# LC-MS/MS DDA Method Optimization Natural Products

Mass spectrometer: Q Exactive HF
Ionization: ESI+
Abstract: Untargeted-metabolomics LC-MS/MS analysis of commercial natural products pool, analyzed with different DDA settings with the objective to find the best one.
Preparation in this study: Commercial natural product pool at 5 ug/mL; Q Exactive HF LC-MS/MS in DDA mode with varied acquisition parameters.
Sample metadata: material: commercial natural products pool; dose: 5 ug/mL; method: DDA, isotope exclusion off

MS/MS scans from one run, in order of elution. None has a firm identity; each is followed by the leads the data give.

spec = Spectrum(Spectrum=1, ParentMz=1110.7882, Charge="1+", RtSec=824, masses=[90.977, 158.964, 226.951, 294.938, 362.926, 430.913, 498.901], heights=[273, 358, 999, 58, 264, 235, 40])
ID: Likely salt cluster ion: C16H12O28F6Na15+. Confidence 0.89.

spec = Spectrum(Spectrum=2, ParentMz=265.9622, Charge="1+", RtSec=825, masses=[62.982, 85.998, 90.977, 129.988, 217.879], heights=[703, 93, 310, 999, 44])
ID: Likely inorganic or metal-containing ion. Confidence 0.80.

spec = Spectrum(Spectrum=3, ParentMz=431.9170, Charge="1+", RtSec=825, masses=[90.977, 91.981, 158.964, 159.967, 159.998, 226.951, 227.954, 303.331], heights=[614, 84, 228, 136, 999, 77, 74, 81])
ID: Likely inorganic or metal-containing ion. Confidence 0.80.

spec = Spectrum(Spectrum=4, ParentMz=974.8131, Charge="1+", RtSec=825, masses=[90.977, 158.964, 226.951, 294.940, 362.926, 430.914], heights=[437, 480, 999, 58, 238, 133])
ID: Likely salt cluster ion: C14H10O24F6Na13+. Confidence 0.88.

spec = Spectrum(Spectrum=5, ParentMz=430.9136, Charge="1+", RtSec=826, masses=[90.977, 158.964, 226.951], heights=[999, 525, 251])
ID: Likely salt cluster ion: C6H6O12Na7+. Confidence 0.84.

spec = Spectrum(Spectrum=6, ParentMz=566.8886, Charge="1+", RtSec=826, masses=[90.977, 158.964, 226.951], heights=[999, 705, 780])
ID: Likely inorganic or metal-containing ion. Confidence 0.80.

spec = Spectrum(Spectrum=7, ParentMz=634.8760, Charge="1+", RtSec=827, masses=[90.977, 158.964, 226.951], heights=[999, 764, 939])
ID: Likely inorganic or metal-containing ion. Confidence 0.80.

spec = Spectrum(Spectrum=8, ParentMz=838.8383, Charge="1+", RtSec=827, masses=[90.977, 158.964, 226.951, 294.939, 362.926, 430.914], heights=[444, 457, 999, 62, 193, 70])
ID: Likely salt cluster ion: C12H8O20F6Na11+. This scan alone may not settle the call. Confidence 0.88.

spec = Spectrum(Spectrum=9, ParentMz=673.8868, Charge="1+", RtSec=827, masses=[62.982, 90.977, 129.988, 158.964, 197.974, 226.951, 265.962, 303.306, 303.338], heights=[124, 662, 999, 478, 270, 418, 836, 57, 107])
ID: Likely inorganic or metal-containing ion. Confidence 0.80.

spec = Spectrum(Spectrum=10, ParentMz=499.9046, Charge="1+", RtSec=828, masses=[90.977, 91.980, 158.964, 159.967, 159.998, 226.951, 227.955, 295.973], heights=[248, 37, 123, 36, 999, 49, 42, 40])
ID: Likely inorganic or metal-containing ion. Confidence 0.80.

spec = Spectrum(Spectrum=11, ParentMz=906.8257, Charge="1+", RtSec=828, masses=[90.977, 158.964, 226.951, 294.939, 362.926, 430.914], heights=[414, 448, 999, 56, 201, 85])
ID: Likely salt cluster ion: C13H13O26Na14+. This scan alone may not settle the call. Confidence 0.88.

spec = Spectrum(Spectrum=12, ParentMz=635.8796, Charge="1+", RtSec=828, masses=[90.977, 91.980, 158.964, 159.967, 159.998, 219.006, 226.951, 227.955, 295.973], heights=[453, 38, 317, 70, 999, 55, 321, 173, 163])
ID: Likely inorganic or metal-containing ion. Confidence 0.80.

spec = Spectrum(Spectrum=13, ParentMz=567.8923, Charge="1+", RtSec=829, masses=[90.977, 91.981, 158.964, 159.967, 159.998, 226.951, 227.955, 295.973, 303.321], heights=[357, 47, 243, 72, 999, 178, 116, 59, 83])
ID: Likely inorganic or metal-containing ion. Confidence 0.80.

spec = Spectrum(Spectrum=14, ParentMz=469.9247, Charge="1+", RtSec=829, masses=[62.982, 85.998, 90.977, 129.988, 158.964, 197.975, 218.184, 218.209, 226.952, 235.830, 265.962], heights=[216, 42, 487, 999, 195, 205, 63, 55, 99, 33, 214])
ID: Likely inorganic or metal-containing ion. Confidence 0.80.

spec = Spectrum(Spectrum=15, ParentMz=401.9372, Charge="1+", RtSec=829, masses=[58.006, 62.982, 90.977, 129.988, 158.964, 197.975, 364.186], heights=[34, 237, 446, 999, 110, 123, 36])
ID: Likely inorganic or metal-containing ion. Confidence 0.80.
